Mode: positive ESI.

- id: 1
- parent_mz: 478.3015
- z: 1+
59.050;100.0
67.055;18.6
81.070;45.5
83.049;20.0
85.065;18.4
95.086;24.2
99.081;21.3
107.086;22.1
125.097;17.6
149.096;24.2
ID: Ion C23H44NO9+, likely [M+NH4]+ of C23H40O9; structure open. This scan alone may not settle the call. tR 244 s.
Peak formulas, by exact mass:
- m/z 59.050 C3H7O+
- m/z 67.055 C5H7+
- m/z 81.070 C6H9+
- m/z 83.049 C5H7O+
- m/z 85.065 C5H9O+
- m/z 95.086 C7H11+
- m/z 99.081 C6H11O+
- m/z 107.086 C8H11+
- m/z 125.097 C8H13O+
- m/z 149.096 C10H13O+

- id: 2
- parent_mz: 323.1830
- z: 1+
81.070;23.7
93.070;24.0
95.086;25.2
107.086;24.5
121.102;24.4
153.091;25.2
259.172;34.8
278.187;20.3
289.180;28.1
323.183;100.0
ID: Ion C16H28NaO5+, likely [M+Na]+ of C16H28O5; structure open. Another ion of the same compound would help confirm this. tR 245 s.
Peak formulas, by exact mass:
- m/z 81.070 C6H9+
- m/z 93.070 C7H9+
- m/z 95.086 C7H11+
- m/z 107.086 C8H11+
- m/z 121.102 C9H13+
- m/z 153.091 C9H13O2+
- m/z 323.183 C16H28NaO5+ precursor

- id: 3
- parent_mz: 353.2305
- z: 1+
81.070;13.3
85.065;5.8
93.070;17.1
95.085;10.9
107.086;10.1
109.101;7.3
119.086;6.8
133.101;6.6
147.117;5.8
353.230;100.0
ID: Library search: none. No confident formula. Fragments with one fitting formula: 147.117 C11H15+, 133.101 C10H13+, 119.086 C9H11+, 109.101 C8H13+, 107.086 C8H11+, 95.085 C7H11+, 93.070 C7H9+, 85.065 C5H9O+, 81.070 C6H9+. tR 259 s.

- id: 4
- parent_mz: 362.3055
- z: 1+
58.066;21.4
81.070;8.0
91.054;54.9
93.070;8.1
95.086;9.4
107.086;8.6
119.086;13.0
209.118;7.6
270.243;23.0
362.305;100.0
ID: Likely C[N+](C)(CCCCCCCCCCCCCC(=O)O)Cc1ccccc1 or a close isomer (C23H40NO2, [M]+). Class: Benzene and substituted derivatives. tR 260 s.
Candidates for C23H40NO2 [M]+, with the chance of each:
- C[N+](C)(CCCCCCCCCCCCCC(=O)O)Cc1ccccc1, p=0.73
- not listed, p=0.27
Peak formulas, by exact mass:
- m/z 58.066 C3H8N+
- m/z 81.070 C6H9+
- m/z 91.054 C7H7+
- m/z 93.070 C7H9+
- m/z 95.086 C7H11+
- m/z 107.086 C8H11+
- m/z 119.086 C9H11+
- m/z 270.243 C16H32NO2+ (C7H8 lost)
- m/z 362.305 C23H40NO2+ precursor

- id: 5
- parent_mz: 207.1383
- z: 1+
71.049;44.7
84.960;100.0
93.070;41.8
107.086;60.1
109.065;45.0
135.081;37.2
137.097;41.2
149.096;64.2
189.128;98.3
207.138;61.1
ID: The ion is C13H19O2+. tR 248 s.
Peak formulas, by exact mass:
- m/z 71.049 C4H7O+
- m/z 93.070 C7H9+
- m/z 107.086 C8H11+
- m/z 109.065 C7H9O+ (C6H10O lost)
- m/z 135.081 C9H11O+ (C4H8O lost)
- m/z 137.097 C9H13O+ (C4H6O lost)
- m/z 149.096 C10H13O+ (C3H6O lost)
- m/z 189.128 C13H17O+ (H2O lost)
- m/z 207.138 C13H19O2+ precursor

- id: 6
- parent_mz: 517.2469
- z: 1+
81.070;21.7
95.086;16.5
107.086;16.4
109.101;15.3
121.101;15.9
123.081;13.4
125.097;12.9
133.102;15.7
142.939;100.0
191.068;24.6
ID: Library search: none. No confident formula. Fragments with one fitting formula: 133.102 C10H13+, 125.097 C8H13O+, 123.081 C8H11O+, 121.101 C9H13+, 109.101 C8H13+, 107.086 C8H11+, 95.086 C7H11+, 81.070 C6H9+. tR 244 s.

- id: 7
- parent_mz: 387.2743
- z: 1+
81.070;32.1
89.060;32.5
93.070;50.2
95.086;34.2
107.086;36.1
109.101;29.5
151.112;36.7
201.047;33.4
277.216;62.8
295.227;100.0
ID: Ion C21H39O6+, likely [M+H]+ of C21H38O6; structure open. This scan alone may not settle the call. tR 240 s.
Peak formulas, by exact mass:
- m/z 81.070 C6H9+
- m/z 93.070 C7H9+
- m/z 95.086 C7H11+
- m/z 107.086 C8H11+
- m/z 109.101 C8H13+
- m/z 151.112 C10H15O+
- m/z 277.216 C18H29O2+
- m/z 295.227 C18H31O3+ (C3H8O3 lost)

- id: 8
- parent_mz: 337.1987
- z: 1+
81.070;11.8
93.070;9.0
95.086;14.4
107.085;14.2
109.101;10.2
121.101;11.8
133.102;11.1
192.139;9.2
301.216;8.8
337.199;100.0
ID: Ion C17H30NaO5+, likely [M+Na]+ of C17H30O5; structure open. Another ion of the same compound would help confirm this. tR 257 s.
Peak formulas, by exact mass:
- m/z 81.070 C6H9+
- m/z 93.070 C7H9+
- m/z 95.086 C7H11+
- m/z 107.085 C8H11+
- m/z 109.101 C8H13+
- m/z 121.101 C9H13+
- m/z 133.102 C10H13+
- m/z 337.199 C17H30NaO5+ precursor

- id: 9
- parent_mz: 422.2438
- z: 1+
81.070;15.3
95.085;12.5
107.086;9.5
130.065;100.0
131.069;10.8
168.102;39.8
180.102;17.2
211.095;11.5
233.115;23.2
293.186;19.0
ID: Best ion formula, uncertain: C25H32N3O3+. tR 256 s.
Peak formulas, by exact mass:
- m/z 81.070 C6H9+
- m/z 95.085 C7H11+
- m/z 107.086 C8H11+
- m/z 130.065 C9H8N+
- m/z 168.102 C9H14NO2+
- m/z 180.102 C10H14NO2+
- m/z 211.095 C9H13N3O3+•
- m/z 293.186 C16H25N2O3+

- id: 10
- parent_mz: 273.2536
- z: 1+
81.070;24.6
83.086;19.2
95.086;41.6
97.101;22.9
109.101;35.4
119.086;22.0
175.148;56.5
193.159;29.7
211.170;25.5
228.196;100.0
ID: Best ion formula, uncertain: C15H33N2O2+. This spectrum alone may not be enough to confirm it. tR 247 s.
Peak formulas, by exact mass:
- m/z 81.070 C6H9+
- m/z 83.086 C6H11+
- m/z 95.086 C7H11+
- m/z 97.101 C7H13+
- m/z 109.101 C8H13+
- m/z 119.086 C9H11+
- m/z 228.196 C13H26NO2+ (C2H7N lost)

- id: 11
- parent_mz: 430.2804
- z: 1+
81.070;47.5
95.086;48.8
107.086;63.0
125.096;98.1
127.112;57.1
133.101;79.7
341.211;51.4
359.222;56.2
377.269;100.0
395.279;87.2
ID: Ion C22H40NO7+, likely [M+NH4]+ of C22H36O7; structure open. This scan alone may not settle the call. tR 247 s.
Peak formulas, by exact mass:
- m/z 81.070 C6H9+
- m/z 95.086 C7H11+
- m/z 107.086 C8H11+
- m/z 125.096 C8H13O+
- m/z 127.112 C8H15O+
- m/z 133.101 C10H13+
- m/z 341.211 C22H29O3+ (H11NO4 lost)
- m/z 359.222 C22H31O4+ (H9NO3 lost)

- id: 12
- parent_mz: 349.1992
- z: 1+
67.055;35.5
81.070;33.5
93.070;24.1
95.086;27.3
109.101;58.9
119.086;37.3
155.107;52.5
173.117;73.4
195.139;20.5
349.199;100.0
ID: Best ion formula, uncertain: C18H30NaO5+. tR 254 s.
Peak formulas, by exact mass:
- m/z 67.055 C5H7+
- m/z 81.070 C6H9+
- m/z 93.070 C7H9+
- m/z 95.086 C7H11+
- m/z 109.101 C8H13+
- m/z 119.086 C9H11+
- m/z 155.107 C9H15O2+
- m/z 173.117 C9H17O3+
- m/z 195.139 C12H19O2+
- m/z 349.199 C18H30NaO5+ precursor

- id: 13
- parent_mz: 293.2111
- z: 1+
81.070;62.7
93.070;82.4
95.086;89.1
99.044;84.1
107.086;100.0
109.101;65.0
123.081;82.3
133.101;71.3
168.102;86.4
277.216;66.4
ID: A weak lead: FA 18:4;O, C18H28O3, [M+H]+. tR 242 s.
Peak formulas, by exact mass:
- m/z 81.070 C6H9+
- m/z 93.070 C7H9+
- m/z 95.086 C7H11+
- m/z 99.044 C5H7O2+
- m/z 107.086 C8H11+
- m/z 109.101 C8H13+
- m/z 123.081 C8H11O+
- m/z 133.101 C10H13+

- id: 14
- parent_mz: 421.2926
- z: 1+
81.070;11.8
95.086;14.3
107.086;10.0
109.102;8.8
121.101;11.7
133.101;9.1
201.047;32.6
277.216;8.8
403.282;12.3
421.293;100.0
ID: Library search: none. No confident formula. Losses from the precursor: H2O to 403.282. Fragments with one fitting formula: 133.101 C10H13+, 121.101 C9H13+, 109.102 C8H13+, 107.086 C8H11+, 95.086 C7H11+, 81.070 C6H9+. tR 249 s.

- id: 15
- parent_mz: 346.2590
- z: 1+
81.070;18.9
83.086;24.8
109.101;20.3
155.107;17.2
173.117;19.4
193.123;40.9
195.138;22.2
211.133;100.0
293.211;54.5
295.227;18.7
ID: Ion C18H36NO5+, likely [M+NH4]+ of C18H32O5; structure open. tR 248 s.
Peak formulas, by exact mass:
- m/z 81.070 C6H9+
- m/z 83.086 C6H11+
- m/z 109.101 C8H13+
- m/z 155.107 C9H15O2+
- m/z 173.117 C9H17O3+
- m/z 293.211 C18H29O3+ (2 H2O + NH3 lost)

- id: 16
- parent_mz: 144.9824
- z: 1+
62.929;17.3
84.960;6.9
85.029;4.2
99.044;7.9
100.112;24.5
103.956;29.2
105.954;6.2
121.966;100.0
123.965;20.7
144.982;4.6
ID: Likely inorganic or metal-containing ion. tR 239 s.

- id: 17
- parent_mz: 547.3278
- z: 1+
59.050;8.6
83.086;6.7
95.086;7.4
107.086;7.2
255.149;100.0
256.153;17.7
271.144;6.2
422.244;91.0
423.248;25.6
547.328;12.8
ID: Ion C32H43N4O4+, likely [M+H]+ of C32H42N4O4; structure open. Class: Tetrapyrroles and derivatives. This scan alone may not settle the call. tR 249 s.
Peak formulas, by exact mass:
- m/z 59.050 C3H7O+
- m/z 83.086 C6H11+
- m/z 95.086 C7H11+
- m/z 107.086 C8H11+
- m/z 255.149 C16H19N2O+
- m/z 271.144 C16H19N2O2+
- m/z 422.244 C25H32N3O3+
- m/z 547.328 C32H43N4O4+ precursor

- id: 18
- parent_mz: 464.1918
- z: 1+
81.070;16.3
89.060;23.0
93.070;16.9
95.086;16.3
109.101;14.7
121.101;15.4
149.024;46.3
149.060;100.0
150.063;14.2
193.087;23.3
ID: Ion C23H30NO9+, likely [M+NH4]+ of C23H26O9; structure open. Class: Benzene and substituted derivatives. This scan alone may not settle the call. tR 258 s.
Candidates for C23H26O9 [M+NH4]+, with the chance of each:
- O=C(OCCOCCOC(=O)c1ccccc1C(=O)OCCOCCO)c1ccccc1 (in silico), p=0.18
- not listed, p=0.82
Peak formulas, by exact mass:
- m/z 81.070 C6H9+
- m/z 89.060 C4H9O2+
- m/z 93.070 C7H9+
- m/z 95.086 C7H11+
- m/z 109.101 C8H13+
- m/z 121.101 C9H13+
- m/z 149.024 C8H5O3+
- m/z 149.060 C9H9O2+
- m/z 193.087 C11H13O3+

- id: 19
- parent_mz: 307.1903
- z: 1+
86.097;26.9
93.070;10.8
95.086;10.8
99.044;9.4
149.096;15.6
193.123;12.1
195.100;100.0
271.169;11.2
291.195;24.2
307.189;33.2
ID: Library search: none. No confident formula. Losses from the precursor: 2 H2O to 271.169. Fragments with one fitting formula: 149.096 C10H13O+, 99.044 C5H7O2+, 95.086 C7H11+, 93.070 C7H9+, 86.097 C5H12N+. tR 251 s.

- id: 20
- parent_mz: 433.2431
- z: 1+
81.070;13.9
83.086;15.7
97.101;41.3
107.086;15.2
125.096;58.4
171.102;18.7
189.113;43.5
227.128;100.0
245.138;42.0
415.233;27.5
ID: Reads as magnesium adduct ion (MgC18H39N3O5S+). tR 243 s.

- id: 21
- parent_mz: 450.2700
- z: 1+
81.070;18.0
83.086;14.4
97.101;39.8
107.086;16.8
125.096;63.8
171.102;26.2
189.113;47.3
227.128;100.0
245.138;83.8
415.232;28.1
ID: Best ion formula, uncertain: C21H40NO9+. tR 241 s.
Peak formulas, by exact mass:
- m/z 81.070 C6H9+
- m/z 83.086 C6H11+
- m/z 97.101 C7H13+
- m/z 107.086 C8H11+
- m/z 125.096 C8H13O+
- m/z 171.102 C9H15O3+
- m/z 189.113 C9H17O4+
- m/z 227.128 C12H19O4+
- m/z 245.138 C12H21O5+
- m/z 415.232 C21H35O8+ (H2O + NH3 lost)

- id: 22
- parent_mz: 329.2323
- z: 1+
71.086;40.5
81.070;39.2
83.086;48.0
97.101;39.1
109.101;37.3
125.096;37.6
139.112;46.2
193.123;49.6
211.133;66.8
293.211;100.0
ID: Ion C18H33O5+, likely [M+H]+ of C18H32O5; structure open. tR 245 s.
Peak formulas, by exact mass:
- m/z 71.086 C5H11+
- m/z 81.070 C6H9+
- m/z 83.086 C6H11+
- m/z 97.101 C7H13+
- m/z 109.101 C8H13+
- m/z 125.096 C8H13O+
- m/z 139.112 C9H15O+
- m/z 211.133 C12H19O3+
- m/z 293.211 C18H29O3+ (2 H2O lost)

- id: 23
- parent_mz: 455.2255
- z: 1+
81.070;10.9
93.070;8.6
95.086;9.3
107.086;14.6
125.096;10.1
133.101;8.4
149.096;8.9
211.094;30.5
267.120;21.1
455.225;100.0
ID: Best ion formula, uncertain: C21H36NaO9+. tR 240 s.
Peak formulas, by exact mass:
- m/z 81.070 C6H9+
- m/z 93.070 C7H9+
- m/z 95.086 C7H11+
- m/z 107.086 C8H11+
- m/z 125.096 C8H13O+
- m/z 133.101 C10H13+
- m/z 149.096 C10H13O+
- m/z 211.094 C9H16NaO4+
- m/z 267.120 C12H20NaO5+
- m/z 455.225 C21H36NaO9+ precursor

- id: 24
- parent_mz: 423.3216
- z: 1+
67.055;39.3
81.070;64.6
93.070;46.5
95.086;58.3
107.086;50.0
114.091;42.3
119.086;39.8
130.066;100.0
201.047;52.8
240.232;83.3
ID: Best ion formula, uncertain: C24H43N2O4+. This scan alone may not settle the call. tR 253 s.
Peak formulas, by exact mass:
- m/z 67.055 C5H7+
- m/z 81.070 C6H9+
- m/z 93.070 C7H9+
- m/z 95.086 C7H11+
- m/z 107.086 C8H11+
- m/z 114.091 C6H12NO+
- m/z 119.086 C9H11+
- m/z 130.066 C9H8N+
- m/z 240.232 C15H30NO+

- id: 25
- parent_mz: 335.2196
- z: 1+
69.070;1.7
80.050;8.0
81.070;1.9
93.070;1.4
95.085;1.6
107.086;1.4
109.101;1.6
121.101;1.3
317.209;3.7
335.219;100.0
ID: Ion C18H32NaO4+, likely [M+Na]+ of C18H32O4; structure open. tR 259 s.
Peak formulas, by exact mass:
- m/z 69.070 C5H9+
- m/z 81.070 C6H9+
- m/z 93.070 C7H9+
- m/z 95.085 C7H11+
- m/z 107.086 C8H11+
- m/z 109.101 C8H13+
- m/z 121.101 C9H13+
- m/z 317.209 C18H30NaO3+ (H2O lost)
- m/z 335.219 C18H32NaO4+ precursor

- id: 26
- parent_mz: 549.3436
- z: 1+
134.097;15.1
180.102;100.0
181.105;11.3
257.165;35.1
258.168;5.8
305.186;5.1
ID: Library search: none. Formula candidates: C32H45N4O4+ 0.26. Fragments with one fitting formula: 134.097 C9H12N+. tR 260 s.

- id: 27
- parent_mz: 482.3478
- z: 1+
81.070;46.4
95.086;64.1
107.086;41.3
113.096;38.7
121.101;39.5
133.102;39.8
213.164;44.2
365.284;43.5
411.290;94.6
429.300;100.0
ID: Ion C27H48NO6+, likely [M+NH4]+ of C27H44O6; structure open. Class: Steroids and steroid derivatives. This scan alone may not settle the call. tR 252 s.
Peak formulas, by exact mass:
- m/z 81.070 C6H9+
- m/z 95.086 C7H11+
- m/z 107.086 C8H11+
- m/z 113.096 C7H13O+
- m/z 121.101 C9H13+
- m/z 133.102 C10H13+
- m/z 213.164 C16H21+
- m/z 365.284 C26H37O+
- m/z 411.290 C27H39O3+ (H9NO3 lost)
- m/z 429.300 C27H41O4+ (2 H2O + NH3 lost)

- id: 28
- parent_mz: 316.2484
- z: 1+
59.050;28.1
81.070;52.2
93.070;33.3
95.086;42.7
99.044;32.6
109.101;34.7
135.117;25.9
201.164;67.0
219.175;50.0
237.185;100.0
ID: Ion C17H34NO4+, likely [M+NH4]+ of C17H30O4; structure open. tR 245 s.
Peak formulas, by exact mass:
- m/z 59.050 C3H7O+
- m/z 81.070 C6H9+
- m/z 93.070 C7H9+
- m/z 95.086 C7H11+
- m/z 99.044 C5H7O2+
- m/z 109.101 C8H13+
- m/z 135.117 C10H15+
- m/z 201.164 C15H21+
- m/z 219.175 C15H23O+ (C2H11NO3 lost)
- m/z 237.185 C15H25O2+ (C2H9NO2 lost)

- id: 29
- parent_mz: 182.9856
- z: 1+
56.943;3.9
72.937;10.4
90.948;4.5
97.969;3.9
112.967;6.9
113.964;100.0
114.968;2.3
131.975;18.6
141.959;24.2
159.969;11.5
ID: Likely inorganic or metal-containing ion. tR 254 s.

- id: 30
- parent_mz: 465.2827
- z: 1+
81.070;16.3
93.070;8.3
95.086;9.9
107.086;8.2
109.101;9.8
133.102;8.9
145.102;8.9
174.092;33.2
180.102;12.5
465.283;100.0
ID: Ion C24H42NaO7+, likely [M+Na]+ of C24H42O7; structure open. Another ion of the same compound would help confirm this. tR 246 s.
Peak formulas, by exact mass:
- m/z 81.070 C6H9+
- m/z 93.070 C7H9+
- m/z 95.086 C7H11+
- m/z 107.086 C8H11+
- m/z 109.101 C8H13+
- m/z 133.102 C10H13+
- m/z 145.102 C11H13+
- m/z 465.283 C24H42NaO7+ precursor

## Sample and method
Species: Homo sapiens
Acquired on: Q Exactive
Study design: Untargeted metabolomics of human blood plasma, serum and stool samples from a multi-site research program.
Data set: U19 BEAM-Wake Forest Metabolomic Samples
